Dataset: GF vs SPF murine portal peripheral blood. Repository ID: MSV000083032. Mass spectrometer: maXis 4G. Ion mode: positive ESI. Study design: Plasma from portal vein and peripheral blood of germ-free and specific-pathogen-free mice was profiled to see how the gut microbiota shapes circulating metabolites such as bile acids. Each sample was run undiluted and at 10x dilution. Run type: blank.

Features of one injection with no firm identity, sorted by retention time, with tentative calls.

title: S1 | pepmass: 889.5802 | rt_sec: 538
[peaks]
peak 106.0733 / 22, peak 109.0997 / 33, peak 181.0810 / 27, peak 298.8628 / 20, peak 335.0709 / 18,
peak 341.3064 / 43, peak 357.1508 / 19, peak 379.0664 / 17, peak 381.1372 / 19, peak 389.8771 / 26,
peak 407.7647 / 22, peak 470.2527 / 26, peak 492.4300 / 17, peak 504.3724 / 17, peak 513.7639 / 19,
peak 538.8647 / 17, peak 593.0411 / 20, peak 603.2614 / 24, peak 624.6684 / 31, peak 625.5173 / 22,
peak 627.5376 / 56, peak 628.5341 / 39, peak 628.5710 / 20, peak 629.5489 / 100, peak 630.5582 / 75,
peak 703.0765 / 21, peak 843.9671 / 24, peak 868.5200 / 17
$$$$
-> Likely the lipid PI 38:3 (C47H85O13P, [M+H]+).

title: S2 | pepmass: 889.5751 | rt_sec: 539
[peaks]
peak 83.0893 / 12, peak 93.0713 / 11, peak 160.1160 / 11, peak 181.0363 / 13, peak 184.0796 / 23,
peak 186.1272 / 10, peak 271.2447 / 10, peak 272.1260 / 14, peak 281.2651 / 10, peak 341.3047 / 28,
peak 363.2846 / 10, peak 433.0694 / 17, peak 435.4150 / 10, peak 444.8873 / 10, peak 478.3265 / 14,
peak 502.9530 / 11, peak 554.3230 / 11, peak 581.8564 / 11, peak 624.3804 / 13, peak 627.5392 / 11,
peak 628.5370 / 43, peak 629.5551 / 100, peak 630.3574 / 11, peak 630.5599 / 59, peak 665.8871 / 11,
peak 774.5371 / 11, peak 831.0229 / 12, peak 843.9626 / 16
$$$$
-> A weak lead: PI 38:3, C47H85O13P, [M+H]+. A better scan would help confirm this.
Peak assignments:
  630.5599 = C41H74O4+•
  630.3574 = C32H55O10P+•
  629.5551 = C41H73O4+
  627.5392 = C41H71O4+
  624.3804 = C34H57O8P+•
  478.3265 = C35H42O+•
  272.1260 = C13H20O6+•
  271.2447 = C20H31+
  181.0363 = C5H9O7+
  93.0713 = C7H9+

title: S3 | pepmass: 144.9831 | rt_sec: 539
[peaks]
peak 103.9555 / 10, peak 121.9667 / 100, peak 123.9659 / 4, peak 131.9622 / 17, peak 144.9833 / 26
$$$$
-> Likely inorganic or metal-containing ion. A better scan would help confirm this.

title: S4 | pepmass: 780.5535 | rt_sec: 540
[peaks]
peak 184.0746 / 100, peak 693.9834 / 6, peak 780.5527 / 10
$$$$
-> Likely the lipid PC 36:5 (C44H78NO8P, [M+H]+). A better scan would help confirm this.
Peak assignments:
  780.5527 = precursor
  184.0746 = C5H15NO4P+

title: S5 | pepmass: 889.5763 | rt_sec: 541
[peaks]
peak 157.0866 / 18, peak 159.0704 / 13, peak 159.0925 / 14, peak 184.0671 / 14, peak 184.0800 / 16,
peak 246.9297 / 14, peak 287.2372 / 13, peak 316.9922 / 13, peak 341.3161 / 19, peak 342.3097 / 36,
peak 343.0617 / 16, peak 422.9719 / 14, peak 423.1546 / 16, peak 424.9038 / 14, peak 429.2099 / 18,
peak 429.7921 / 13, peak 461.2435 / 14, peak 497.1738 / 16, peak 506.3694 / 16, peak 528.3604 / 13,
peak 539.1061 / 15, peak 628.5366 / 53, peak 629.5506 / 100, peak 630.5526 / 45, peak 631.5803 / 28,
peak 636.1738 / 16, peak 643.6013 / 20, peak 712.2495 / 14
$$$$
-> Ion formula probably C47H86O13P+. A better scan would help confirm this.

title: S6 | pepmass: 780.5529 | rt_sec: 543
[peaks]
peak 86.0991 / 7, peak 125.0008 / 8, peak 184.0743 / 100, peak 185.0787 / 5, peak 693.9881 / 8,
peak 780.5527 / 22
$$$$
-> Likely the lipid PC 36:5 (C44H78NO8P, [M+H]+). A better scan would help confirm this.
Peak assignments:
  780.5527 = precursor
  184.0743 = C5H15NO4P+
  125.0008 = C2H6O4P+

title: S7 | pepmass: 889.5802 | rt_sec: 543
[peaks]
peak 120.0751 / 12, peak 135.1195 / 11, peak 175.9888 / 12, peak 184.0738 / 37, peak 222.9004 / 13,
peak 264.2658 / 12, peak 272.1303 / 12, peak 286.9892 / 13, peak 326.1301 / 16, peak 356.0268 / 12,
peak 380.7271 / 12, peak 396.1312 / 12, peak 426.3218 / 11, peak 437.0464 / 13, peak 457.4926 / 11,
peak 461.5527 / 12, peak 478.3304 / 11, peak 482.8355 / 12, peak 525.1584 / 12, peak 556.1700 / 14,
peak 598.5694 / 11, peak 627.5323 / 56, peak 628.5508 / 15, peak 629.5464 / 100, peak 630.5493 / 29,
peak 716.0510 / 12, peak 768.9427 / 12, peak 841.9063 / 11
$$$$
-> No formula scored well. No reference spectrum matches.

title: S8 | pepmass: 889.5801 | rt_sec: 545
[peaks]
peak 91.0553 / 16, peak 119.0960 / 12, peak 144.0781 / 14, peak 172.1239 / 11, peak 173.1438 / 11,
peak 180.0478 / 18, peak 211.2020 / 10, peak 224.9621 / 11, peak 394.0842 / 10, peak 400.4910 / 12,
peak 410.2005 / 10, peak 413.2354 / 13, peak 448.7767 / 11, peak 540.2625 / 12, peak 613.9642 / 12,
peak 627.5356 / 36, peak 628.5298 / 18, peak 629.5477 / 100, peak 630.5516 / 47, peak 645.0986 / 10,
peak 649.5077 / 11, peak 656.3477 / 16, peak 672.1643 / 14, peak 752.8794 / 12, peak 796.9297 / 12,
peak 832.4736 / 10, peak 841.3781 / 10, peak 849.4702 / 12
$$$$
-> A weak lead: PI 38:3, C47H85O13P, [M+H]+.
Peak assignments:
  649.5077 = C39H69O7+
  627.5356 = C41H71O4+
  413.2354 = C25H33O5+
  91.0553 = C7H7+

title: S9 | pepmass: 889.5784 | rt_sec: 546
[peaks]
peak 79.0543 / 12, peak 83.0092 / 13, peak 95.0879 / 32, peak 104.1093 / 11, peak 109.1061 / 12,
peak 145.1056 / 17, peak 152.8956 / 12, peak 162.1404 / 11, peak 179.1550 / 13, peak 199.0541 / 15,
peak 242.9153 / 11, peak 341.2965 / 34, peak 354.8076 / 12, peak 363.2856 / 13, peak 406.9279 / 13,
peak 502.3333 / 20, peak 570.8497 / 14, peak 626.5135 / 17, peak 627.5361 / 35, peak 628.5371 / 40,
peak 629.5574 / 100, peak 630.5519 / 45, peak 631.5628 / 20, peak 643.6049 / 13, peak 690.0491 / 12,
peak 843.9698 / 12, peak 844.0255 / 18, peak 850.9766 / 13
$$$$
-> Ion formula probably C47H86O13P+.
Peak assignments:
  643.6049 = C43H79O3+
  629.5574 = C41H73O4+
  627.5361 = C41H71O4+
  502.3333 = C30H46O6+•
  199.0541 = C9H12O3P+
  162.1404 = C12H18+•
  79.0543 = C6H7+

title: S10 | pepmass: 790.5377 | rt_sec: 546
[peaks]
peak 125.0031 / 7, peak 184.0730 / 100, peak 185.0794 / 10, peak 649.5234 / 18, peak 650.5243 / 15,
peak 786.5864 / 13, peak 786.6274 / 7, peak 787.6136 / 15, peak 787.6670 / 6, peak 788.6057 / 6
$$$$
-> Composition C45H77NO8P+; not identified further.

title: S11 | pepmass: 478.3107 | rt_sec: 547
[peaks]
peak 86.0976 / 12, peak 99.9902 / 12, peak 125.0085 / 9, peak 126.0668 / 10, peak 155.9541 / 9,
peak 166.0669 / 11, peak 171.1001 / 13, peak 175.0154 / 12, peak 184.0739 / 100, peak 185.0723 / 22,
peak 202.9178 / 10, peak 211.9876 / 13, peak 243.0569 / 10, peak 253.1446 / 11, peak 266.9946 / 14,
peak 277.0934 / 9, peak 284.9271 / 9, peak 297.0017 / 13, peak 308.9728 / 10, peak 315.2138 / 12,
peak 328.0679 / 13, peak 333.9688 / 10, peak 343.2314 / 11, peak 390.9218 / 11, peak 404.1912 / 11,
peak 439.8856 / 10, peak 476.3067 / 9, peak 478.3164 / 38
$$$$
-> No formula scored well. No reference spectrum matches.

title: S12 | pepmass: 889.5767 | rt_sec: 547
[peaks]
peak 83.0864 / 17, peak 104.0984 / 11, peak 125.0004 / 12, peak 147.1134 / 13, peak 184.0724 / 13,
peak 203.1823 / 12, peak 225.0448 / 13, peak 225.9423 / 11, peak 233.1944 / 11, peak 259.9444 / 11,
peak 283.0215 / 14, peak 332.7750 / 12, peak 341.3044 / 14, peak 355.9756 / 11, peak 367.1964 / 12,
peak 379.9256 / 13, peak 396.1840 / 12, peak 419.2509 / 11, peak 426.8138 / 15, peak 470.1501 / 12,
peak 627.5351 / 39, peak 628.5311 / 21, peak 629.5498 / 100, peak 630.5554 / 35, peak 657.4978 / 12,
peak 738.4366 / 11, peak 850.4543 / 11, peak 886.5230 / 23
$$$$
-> Ion formula probably C47H86O13P+. A better scan would help confirm this.

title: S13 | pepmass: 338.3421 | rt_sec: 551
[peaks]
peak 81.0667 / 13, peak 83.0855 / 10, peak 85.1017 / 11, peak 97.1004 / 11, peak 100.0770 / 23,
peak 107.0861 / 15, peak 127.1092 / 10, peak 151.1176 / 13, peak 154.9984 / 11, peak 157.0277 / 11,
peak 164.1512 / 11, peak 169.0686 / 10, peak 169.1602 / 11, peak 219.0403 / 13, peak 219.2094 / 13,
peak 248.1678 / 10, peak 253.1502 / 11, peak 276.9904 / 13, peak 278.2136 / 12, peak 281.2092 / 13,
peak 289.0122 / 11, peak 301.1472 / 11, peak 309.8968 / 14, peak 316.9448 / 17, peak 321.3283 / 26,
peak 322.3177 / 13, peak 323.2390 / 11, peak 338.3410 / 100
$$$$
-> No formula scored well. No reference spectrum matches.

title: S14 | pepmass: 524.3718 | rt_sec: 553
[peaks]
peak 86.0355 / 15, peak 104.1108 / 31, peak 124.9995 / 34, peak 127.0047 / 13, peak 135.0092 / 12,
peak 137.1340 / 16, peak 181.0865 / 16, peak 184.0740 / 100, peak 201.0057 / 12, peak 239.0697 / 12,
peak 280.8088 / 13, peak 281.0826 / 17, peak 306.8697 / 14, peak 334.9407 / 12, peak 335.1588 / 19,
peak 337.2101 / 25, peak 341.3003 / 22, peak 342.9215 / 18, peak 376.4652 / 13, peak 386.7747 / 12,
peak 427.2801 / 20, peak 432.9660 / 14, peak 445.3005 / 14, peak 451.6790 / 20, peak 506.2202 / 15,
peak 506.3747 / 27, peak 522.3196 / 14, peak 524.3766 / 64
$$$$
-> Composition C26H55NO7P+; not identified further.

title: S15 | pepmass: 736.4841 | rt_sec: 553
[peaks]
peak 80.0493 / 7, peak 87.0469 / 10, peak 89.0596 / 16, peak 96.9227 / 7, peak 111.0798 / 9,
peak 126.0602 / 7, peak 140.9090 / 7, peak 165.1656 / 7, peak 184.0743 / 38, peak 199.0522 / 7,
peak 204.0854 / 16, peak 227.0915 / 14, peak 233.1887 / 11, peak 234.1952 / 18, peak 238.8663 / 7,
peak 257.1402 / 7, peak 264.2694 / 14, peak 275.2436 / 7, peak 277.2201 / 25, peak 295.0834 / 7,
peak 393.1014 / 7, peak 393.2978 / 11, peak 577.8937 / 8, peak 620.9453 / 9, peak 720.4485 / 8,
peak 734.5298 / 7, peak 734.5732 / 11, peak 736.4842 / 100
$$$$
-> No formula scored well. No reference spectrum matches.

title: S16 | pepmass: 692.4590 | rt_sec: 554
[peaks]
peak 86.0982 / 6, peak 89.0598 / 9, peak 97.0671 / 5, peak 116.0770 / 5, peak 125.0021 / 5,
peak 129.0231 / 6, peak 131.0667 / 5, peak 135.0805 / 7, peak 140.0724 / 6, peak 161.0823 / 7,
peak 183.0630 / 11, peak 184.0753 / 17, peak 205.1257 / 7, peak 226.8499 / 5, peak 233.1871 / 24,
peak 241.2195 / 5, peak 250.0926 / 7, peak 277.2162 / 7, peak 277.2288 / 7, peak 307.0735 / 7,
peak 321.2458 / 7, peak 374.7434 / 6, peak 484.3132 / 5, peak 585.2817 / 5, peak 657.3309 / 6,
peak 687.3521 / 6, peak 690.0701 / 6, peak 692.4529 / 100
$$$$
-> No formula scored well. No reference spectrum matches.

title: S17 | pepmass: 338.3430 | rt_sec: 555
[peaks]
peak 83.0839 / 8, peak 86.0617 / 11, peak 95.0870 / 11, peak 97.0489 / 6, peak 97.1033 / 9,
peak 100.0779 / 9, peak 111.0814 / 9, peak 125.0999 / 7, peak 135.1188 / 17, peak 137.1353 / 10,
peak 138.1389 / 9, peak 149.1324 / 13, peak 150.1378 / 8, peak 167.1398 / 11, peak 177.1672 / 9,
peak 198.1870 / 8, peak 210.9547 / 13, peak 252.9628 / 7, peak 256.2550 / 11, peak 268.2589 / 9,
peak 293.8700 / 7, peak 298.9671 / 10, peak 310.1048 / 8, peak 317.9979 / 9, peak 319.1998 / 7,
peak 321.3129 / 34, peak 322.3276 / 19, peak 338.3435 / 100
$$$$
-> Ion formula probably C22H44NO+.

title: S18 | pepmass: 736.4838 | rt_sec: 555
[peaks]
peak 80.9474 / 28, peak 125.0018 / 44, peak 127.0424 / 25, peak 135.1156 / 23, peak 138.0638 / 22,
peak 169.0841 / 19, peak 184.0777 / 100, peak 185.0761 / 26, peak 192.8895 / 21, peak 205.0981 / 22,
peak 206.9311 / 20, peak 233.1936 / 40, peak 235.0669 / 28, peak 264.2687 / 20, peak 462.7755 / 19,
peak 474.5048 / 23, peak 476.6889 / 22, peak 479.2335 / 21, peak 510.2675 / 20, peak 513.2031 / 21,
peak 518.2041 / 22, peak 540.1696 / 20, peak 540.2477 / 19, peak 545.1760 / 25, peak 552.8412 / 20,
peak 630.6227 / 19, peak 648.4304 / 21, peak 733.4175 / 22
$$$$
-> Ion formula probably C37H70NO13+. A better scan would help confirm this. Much of the strong signal is not assigned to this ion.

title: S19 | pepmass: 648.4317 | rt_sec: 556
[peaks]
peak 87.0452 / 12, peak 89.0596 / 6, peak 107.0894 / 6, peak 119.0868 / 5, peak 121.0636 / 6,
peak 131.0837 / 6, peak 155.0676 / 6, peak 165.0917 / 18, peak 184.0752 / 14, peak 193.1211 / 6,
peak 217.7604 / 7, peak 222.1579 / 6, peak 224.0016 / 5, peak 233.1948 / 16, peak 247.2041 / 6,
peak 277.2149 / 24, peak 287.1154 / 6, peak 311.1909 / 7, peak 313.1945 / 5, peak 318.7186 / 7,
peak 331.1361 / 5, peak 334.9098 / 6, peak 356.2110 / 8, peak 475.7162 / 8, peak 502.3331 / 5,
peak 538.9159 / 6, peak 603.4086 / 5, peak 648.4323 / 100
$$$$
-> No formula scored well. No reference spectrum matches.
